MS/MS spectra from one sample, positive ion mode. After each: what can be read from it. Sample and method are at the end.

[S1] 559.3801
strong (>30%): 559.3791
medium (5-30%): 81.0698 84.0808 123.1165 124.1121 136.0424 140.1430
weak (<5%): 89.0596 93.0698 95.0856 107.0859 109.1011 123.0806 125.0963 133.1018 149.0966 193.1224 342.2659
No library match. No formula scored well. Low-mass fragments fit 140.1430 C9H18N+, 124.1121 C8H14N+, 123.1165 C9H15+, 123.0806 C8H11O+, 109.1011 C8H13+, 107.0859 C8H11+, 95.0856 C7H11+, 93.0698 C7H9+, 89.0596 C4H9O2+, 84.0808 C5H10N+, 81.0698 C6H9+. Often a marker: 89.0596 (polyethylene glycol unit), 84.0808 (lysine or pipecolate immonium); isomers are possible. Eluted at 309 s.

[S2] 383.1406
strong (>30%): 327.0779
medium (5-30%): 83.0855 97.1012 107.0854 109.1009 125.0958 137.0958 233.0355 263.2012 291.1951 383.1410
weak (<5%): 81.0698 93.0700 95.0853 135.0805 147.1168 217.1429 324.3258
C22H24O4P+; most likely C22H23O4P as [M+H]+. No structure assigned. Estimated probability 0.75. Eluted at 412 s.
Peak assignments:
383.1410 = C22H24O4P+ precursor
327.0779 = C18H16O4P+ (C4H8 lost)
233.0355 = C12H10O3P+
137.0958 = C9H13O+
109.1009 = C8H13+
107.0854 = C8H11+
97.1012 = C7H13+
95.0853 = C7H11+
83.0855 = C6H11+
81.0698 = C6H9+
Ranked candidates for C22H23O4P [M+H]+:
(4-tert-butylphenyl) diphenyl phosphate, CC(C)(C)c1ccc(OP(=O)(Oc2ccccc2)Oc2ccccc2)cc1 0.12
(2-tert-butylphenyl) diphenyl phosphate, CC(C)(C)c1ccccc1OP(=O)(Oc1ccccc1)Oc1ccccc1 0.08
none of these 0.80

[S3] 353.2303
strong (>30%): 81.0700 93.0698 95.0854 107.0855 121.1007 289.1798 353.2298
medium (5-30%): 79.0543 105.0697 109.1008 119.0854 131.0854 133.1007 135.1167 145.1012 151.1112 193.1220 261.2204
C18H34NaO5+; most likely C18H34O5 as [M+Na]+. No structure assigned. This ion alone may not settle the call. Estimated probability 0.90. Eluted at 338 s.
Peak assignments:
353.2298 = C18H34NaO5+ precursor
261.2204 = C18H29O+ (H5NaO4 lost)
193.1220 = C12H17O2+
151.1112 = C10H15O+
145.1012 = C11H13+
135.1167 = C10H15+
133.1007 = C10H13+
131.0854 = C10H11+
121.1007 = C9H13+
119.0854 = C9H11+
109.1008 = C8H13+
107.0855 = C8H11+
105.0697 = C8H9+
95.0854 = C7H11+
93.0698 = C7H9+
81.0700 = C6H9+
79.0543 = C6H7+

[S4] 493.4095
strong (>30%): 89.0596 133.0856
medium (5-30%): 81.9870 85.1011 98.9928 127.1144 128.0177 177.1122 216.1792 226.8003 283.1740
[M+H]+ of C27H56O7; a weak lead is CCCCCCCCCCCCCCCOCCOCCOCCOCCOCCOCCO or something close to it. Estimated probability 0.51. Eluted at 457 s.
Peak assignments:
283.1740 = C12H27O7+
85.1011 = C6H13+
Ranked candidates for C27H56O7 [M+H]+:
CCCCCCCCCCCCCCCOCCOCCOCCOCCOCCOCCO 0.51
none of these 0.49

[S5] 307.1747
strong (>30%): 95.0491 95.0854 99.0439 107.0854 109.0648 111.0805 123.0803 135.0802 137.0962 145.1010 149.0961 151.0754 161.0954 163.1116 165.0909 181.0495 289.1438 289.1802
Ion formula probably C14H27O7+. Estimated probability 0.80. Eluted at 179 s.
Peak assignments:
165.0909 = C10H13O2+
163.1116 = C11H15O+
161.0954 = C11H13O+
151.0754 = C9H11O2+
149.0961 = C10H13O+
145.1010 = C11H13+
137.0962 = C9H13O+
123.0803 = C8H11O+
111.0805 = C7H11O+
109.0648 = C7H9O+
107.0854 = C8H11+
99.0439 = C5H7O2+
95.0854 = C7H11+
95.0491 = C6H7O+

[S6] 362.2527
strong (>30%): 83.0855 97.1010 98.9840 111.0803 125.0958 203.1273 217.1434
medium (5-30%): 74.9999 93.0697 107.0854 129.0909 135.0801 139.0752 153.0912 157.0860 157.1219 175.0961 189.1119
The ion is C18H36NO6+. Estimated probability 0.95. Eluted at 327 s.
Peak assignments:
217.1434 = C11H21O4+
203.1273 = C10H19O4+
189.1119 = C9H17O4+
175.0961 = C8H15O4+
157.1219 = C9H17O2+
157.0860 = C8H13O3+
153.0912 = C9H13O2+
139.0752 = C8H11O2+
129.0909 = C7H13O2+
111.0803 = C7H11O+
107.0854 = C8H11+
97.1010 = C7H13+
93.0697 = C7H9+
83.0855 = C6H11+

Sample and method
Study organism: Homo sapiens
MS platform: Q Exactive
Material: surface swab
Setting: house
Extract: ethanol
Data set: Homechem LCMS data
